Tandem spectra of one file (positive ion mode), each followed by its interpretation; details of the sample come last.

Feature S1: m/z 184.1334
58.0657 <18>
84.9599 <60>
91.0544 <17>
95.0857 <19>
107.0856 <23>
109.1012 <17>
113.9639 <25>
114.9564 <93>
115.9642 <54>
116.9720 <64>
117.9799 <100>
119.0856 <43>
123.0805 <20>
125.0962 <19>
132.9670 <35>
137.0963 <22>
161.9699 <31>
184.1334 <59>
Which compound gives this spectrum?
Tentative composition C10H18NO2+. Much of the strong signal is not assigned to this ion. RT 2.6 min.

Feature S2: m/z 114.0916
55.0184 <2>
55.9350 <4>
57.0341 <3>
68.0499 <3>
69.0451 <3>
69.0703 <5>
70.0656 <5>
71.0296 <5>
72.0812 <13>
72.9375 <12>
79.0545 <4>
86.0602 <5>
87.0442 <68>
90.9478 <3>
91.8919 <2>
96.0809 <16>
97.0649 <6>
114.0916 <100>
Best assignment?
C6H12NO+; most likely C6H11NO as [M+H]+. No structure assigned. RT 2.6 min.

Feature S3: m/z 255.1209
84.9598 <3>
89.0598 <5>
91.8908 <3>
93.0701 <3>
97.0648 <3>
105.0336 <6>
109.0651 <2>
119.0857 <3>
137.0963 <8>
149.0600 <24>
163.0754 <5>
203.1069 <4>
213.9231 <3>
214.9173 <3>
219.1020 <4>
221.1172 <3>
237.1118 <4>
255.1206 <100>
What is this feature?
[M+Na]+ of C11H20O5; a weak lead is 3-hydroxyundecanedioic acid, O=C(O)CCCCCCCC(O)CC(=O)O or something close to it. This ion alone may not settle the call. Estimated probability 0.51. RT 2.6 min.
Fragment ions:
  255.1206 = C11H20NaO5+ precursor
  163.0754 = C10H11O2+
  149.0600 = C9H9O2+
  137.0963 = C9H13O+
  119.0857 = C9H11+
  109.0651 = C7H9O+
  105.0336 = C7H5O+
  97.0648 = C6H9O+
  93.0701 = C7H9+
  89.0598 = C4H9O2+

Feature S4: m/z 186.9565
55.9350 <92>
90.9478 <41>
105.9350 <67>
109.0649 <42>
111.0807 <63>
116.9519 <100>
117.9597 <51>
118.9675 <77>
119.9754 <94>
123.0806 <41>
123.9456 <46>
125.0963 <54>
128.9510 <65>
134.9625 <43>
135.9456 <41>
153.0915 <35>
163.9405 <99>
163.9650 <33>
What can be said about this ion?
Likely inorganic or metal-containing ion. Estimated probability 0.80. RT 2.7 min.

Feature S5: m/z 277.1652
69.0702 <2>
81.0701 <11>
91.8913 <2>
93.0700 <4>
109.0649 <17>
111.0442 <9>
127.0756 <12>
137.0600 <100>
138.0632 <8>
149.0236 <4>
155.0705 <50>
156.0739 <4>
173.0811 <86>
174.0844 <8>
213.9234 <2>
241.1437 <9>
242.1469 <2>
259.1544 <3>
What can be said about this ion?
Tentative composition C13H25O6+. Estimated probability 0.82. RT 2.7 min.
Fragment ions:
  241.1437 = C13H21O4+
  173.0811 = C8H13O4+
  137.0600 = C8H9O2+
  127.0756 = C7H11O2+
  111.0442 = C6H7O2+
  109.0649 = C7H9O+
  81.0701 = C6H9+

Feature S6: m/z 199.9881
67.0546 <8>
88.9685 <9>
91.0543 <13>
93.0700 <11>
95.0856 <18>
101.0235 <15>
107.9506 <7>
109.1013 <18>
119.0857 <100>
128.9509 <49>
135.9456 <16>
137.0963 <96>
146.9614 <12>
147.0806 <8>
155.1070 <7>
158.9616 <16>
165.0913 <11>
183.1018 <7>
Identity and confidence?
Likely inorganic or metal-containing ion. This scan alone may not settle the call. Estimated probability 0.78. RT 2.7 min.

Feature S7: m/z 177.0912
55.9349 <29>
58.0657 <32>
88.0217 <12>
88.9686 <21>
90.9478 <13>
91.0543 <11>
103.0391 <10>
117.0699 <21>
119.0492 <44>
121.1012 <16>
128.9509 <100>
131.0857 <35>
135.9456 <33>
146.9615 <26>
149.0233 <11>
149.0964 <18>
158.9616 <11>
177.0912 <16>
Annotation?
Ion formula C11H13O2+; adduct and structure open. This scan alone may not settle the call. Much of the strong signal is not assigned to this ion. RT 2.9 min.

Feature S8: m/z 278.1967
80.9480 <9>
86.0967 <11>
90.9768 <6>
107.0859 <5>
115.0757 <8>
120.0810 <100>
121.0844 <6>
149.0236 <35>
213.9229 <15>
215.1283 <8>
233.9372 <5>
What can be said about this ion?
Ion formula C13H28NO5+; adduct and structure open. This scan alone may not settle the call. Estimated probability 0.91. RT 2.9 min.
Fragment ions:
  215.1283 = C11H19O4+
  115.0757 = C6H11O2+
  107.0859 = C8H11+

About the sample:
Organism: Mus musculus
Acquired on: Q Exactive
Study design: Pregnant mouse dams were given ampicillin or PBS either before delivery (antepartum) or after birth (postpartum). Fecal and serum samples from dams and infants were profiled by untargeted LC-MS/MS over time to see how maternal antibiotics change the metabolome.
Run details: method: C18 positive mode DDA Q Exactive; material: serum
Dataset: Maternal Infant Mouse Antibiotics
